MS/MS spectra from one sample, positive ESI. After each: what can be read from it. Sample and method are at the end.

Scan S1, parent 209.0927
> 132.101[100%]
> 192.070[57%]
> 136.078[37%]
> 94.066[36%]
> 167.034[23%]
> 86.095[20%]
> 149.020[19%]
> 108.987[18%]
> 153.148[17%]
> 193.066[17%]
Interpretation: Ion formula C10H13N2O3+; adduct and structure open. This scan alone may not settle the call. Much of the strong signal is not assigned to this ion. It comes off at 0.6 min.

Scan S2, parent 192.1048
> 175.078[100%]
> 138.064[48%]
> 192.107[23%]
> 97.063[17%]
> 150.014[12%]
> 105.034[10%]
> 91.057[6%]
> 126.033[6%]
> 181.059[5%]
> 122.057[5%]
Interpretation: Ion formula C8H18NO2S+; adduct and structure open. This scan alone may not settle the call. It comes off at 1.8 min.
Peak assignments: 192.107 precursor; 175.078 C8H15O2S+ loss of NH3

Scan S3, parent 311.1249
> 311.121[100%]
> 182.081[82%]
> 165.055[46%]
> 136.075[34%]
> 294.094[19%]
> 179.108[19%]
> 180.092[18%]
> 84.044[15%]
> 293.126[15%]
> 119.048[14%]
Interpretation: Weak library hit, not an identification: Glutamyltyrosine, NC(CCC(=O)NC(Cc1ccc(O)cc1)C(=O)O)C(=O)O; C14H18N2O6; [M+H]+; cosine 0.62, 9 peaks. No formula scored well. Mass differences fit C5H7NO3 to 182.081. By mass alone: 84.044 C4H6NO+. Commonly read as 84.044 (glutamate or glutamine fragment), though other structures fit. It comes off at 1.5 min.

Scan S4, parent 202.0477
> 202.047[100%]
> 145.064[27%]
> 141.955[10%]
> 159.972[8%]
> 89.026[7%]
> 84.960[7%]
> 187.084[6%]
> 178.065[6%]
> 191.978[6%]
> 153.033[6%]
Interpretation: Ion formula C9H9NNaO3+; adduct and structure open. Another ion of the same compound would help confirm this. It comes off at 1.8 min.

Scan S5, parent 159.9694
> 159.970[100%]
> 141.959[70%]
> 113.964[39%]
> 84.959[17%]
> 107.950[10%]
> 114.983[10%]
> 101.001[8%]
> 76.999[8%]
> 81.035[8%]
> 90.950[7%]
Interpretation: Likely inorganic or metal-containing ion. It comes off at 0.7 min.

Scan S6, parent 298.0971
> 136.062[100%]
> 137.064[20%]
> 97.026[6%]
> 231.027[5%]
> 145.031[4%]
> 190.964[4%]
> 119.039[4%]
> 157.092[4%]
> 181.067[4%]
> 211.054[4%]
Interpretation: [M+H]+ of C11H15N5O3S; a weak lead is 5'-methylthioadenosine, CSCC1OC(n2cnc3c(N)ncnc32)C(O)C1O or something close to it. It comes off at 1.7 min.
Peak assignments: 136.062 C5H6N5+
Ranked candidates for C11H15N5O3S [M+H]+: 5'-methylthioadenosine, CSCC1OC(n2cnc3c(N)ncnc32)C(O)C1O 0.34; none of these 0.66

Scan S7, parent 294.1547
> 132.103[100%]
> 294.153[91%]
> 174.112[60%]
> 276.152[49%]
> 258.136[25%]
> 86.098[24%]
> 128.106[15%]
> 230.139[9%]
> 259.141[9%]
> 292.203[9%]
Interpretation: Ion formula probably C12H24NO7+. It comes off at 1.2 min.

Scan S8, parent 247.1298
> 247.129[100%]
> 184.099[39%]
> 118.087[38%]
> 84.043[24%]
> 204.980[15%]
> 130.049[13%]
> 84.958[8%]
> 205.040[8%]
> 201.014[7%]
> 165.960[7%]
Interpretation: Ion formula C10H19N2O5+; adduct and structure open. This scan alone may not settle the call. It comes off at 1.1 min.

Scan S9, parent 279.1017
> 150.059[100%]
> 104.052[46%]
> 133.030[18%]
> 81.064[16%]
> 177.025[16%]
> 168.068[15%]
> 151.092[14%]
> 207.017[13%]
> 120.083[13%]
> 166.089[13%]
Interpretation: [M+H]+ of C10H18N2O5S; a weak lead is gamma-Glutamylmethionine, CSCCC(NC(=O)CCC(N)C(=O)O)C(=O)O or something close to it. It comes off at 1.2 min.
Peak assignments: 177.025 C9H7NOS+•; 168.068 C5H14NO3S+; 166.089 C6H16NO2S+; 150.059 C5H12NO2S+; 120.083 C5H14NS+; 104.052 C4H10NS+
Ranked candidates for C10H18N2O5S [M+H]+: gamma-Glutamylmethionine, CSCCC(NC(=O)CCC(N)C(=O)O)C(=O)O 0.44; none of these 0.56

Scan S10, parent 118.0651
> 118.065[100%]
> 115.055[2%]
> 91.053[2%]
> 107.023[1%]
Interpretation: Ion formula C8H8N+; adduct and structure open. This scan alone may not settle the call. It comes off at 1.6 min.

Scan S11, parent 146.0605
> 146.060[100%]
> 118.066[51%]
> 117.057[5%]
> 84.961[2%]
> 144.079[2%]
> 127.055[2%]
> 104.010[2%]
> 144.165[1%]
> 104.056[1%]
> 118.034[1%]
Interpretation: Ion formula C9H8NO+; adduct and structure open. This scan alone may not settle the call. It comes off at 1.6 min.
Peak assignments: 146.060 precursor; 118.066 C8H8N+ loss of CO; 117.057 C8H7N+•

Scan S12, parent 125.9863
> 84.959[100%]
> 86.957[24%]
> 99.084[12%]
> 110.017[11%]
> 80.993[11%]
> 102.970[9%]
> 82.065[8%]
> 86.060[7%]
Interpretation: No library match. No formula scored well. It comes off at 0.7 min.

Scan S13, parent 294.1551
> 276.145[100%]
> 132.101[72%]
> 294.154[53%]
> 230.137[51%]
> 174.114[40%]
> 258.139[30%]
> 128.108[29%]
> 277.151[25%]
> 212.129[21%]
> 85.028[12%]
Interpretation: Likely formula C12H23NO7 ([M+H]+, ion C12H24NO7+). This scan alone may not settle the call. It comes off at 0.6 min.
Peak assignments: 294.154 precursor; 276.145 C12H22NO6+ loss of H2O; 212.129 C11H18NO3+ loss of CH6O4; 132.101 C6H14NO2+; 128.108 C7H14NO+; 85.028 C4H5O2+

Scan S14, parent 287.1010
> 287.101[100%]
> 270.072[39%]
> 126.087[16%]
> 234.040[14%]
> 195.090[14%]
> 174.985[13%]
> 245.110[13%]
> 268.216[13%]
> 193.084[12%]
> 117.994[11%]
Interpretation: Ion formula C13H16N2NaO4+; adduct and structure open. This scan alone may not settle the call. It comes off at 1.8 min.

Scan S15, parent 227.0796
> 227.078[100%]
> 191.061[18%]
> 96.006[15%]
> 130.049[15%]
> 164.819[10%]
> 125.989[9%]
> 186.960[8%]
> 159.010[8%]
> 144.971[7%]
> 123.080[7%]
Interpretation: Ion formula C11H12N2NaO2+; adduct and structure open. Another ion of the same compound would help confirm this. It comes off at 1.6 min.

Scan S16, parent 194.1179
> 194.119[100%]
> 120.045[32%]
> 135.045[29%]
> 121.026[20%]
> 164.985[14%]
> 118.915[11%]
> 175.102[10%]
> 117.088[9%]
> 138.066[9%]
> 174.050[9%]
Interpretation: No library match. No formula scored well. Mass differences fit C3H9N to 135.045. By mass alone: 138.066 C6H8N3O+. It comes off at 1.5 min.

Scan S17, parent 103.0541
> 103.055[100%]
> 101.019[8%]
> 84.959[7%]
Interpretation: Ion formula probably C8H7+. This scan alone may not settle the call. It comes off at 0.7 min.

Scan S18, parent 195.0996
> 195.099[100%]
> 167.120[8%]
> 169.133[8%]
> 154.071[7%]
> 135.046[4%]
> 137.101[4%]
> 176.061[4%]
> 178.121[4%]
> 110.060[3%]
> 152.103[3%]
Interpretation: Ion formula probably C9H16NaO3+. This scan alone may not settle the call. It comes off at 1.8 min.

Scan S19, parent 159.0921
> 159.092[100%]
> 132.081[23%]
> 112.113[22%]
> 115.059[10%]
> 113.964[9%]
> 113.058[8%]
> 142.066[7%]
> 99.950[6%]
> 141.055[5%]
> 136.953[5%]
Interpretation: Likely formula C10H10N2 ([M+H]+, ion C10H11N2+). It comes off at 1.6 min.

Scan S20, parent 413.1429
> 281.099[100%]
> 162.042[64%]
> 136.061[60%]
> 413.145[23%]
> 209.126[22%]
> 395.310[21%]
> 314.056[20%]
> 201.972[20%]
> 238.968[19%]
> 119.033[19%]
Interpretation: [M+H]+ of C15H20N6O8; best candidate, uncertain: N6-Threonylcarbamoyladenosine, CC(O)C(NC(=O)Nc1ncnc2c1ncn2C1OC(CO)C(O)C1O)C(=O)O. It comes off at 1.7 min.
Peak assignments: 413.145 precursor; 281.099 C10H13N6O4+; 201.972 C4N3O7+; 162.042 C8H6N2O2+•; 136.061 C4H10NO4+
Ranked candidates for C15H20N6O8 [M+H]+: N6-Threonylcarbamoyladenosine, CC(O)C(NC(=O)Nc1ncnc2c1ncn2C1OC(CO)C(O)C1O)C(=O)O 0.51; CC(O)C(NC(=O)Nc1ncnc2c1ncn2C1(CO)OCC(O)C1O)C(=O)O 0.05; CC(O)C(NC(=O)Nc1ncnc2c1ncn2C1(O)COC(CO)C1O)C(=O)O 0.04; none of these 0.40

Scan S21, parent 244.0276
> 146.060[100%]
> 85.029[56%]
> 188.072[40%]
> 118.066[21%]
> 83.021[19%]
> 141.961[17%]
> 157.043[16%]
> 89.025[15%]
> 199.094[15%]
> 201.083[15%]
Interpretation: Ion formula probably C9H10NO5S+. It comes off at 1.7 min.

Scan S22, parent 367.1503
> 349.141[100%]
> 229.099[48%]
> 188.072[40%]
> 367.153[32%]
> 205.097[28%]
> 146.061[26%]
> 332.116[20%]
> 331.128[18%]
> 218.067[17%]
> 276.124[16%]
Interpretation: Likely formula C17H22N2O7 ([M+H]+, ion C17H23N2O7+). This scan alone may not settle the call. It comes off at 1.6 min.
Peak assignments: 367.153 precursor; 349.141 C17H21N2O6+ loss of H2O; 276.124 C15H18NO4+ loss of C2H5NO3; 218.067 C8H12NO6+; 205.097 C11H13N2O2+; 188.072 C11H10NO2+; 146.061 C9H8NO+
Ranked candidates for C17H22N2O7 [M+H]+: 1-beta-D-Glucopyranosyl-L-tryptophan, NC(Cc1cn(C2OC(CO)C(O)C(O)C2O)c2ccccc12)C(=O)O 0.11; Tryptophan 2-C-mannoside, NC(Cc1c(C2OC(CO)C(O)C(O)C2O)[nH]c2ccccc12)C(=O)O 0.08; none of these 0.81

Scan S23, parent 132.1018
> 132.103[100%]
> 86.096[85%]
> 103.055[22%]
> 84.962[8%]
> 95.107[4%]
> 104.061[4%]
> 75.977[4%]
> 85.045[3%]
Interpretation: [M+H]+ of C6H13NO2; a weak lead is Leucine, CC(C)CC(N)C(=O)O or something close to it. Class: Carboxylic acids and derivatives. It comes off at 0.9 min.
Peak assignments: 132.103 precursor; 86.096 C5H12N+ loss of CH2O2
Ranked candidates for C6H13NO2 [M+H]+: Leucine, CC(C)CC(N)C(=O)O 0.60; Isoleucine, CCC(C)C(N)C(=O)O 0.05; none of these 0.35

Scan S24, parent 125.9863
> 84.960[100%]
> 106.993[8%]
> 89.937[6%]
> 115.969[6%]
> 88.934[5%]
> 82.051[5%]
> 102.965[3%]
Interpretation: Likely calcium adduct ion: CaC3H4NO2+. It comes off at 1.3 min.

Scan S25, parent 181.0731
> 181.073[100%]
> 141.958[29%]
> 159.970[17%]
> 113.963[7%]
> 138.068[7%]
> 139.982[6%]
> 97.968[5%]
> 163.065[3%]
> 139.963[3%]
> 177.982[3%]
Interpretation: Ion formula probably C7H9N4O2+. This scan alone may not settle the call. It comes off at 1.3 min.

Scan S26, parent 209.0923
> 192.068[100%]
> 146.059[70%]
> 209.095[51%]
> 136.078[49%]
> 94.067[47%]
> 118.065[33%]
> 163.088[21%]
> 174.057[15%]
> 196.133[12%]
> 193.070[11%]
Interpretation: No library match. No formula scored well. By mass alone: 118.065 C8H8N+. It comes off at 1.0 min.

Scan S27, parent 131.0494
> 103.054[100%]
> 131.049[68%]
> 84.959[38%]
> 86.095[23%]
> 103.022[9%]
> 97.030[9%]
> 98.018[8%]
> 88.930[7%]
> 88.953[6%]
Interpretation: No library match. No formula scored well. Mass differences fit CO to 103.054. By mass alone: 103.054 C8H7+. It comes off at 1.2 min.

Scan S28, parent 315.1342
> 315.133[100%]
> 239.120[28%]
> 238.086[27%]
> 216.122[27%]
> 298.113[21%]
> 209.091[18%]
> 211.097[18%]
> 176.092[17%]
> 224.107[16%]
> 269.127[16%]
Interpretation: Ion formula probably C17H19N2O4+. It comes off at 1.8 min.

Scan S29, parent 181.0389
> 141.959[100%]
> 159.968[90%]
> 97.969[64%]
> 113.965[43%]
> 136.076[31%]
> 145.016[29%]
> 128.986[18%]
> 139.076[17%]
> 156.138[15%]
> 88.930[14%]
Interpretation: Likely inorganic or metal-containing ion. It comes off at 0.9 min.

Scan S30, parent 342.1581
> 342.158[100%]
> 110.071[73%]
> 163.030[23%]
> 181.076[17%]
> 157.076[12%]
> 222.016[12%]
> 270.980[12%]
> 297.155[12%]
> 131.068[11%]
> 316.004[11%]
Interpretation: Ion formula C17H20N5O3+; adduct and structure open. This scan alone may not settle the call. It comes off at 1.5 min.

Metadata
Organism or sample type: Homo sapiens
Acquired on: maXis 4G
Preparation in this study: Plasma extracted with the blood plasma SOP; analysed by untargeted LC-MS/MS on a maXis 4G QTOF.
Material: blood plasma
Clinical group: liver cirrhosis
Dataset: Nobel twin study blood plasma
Keywords: blood, serum, twins, NAFLD, Cirrhosis
Accession: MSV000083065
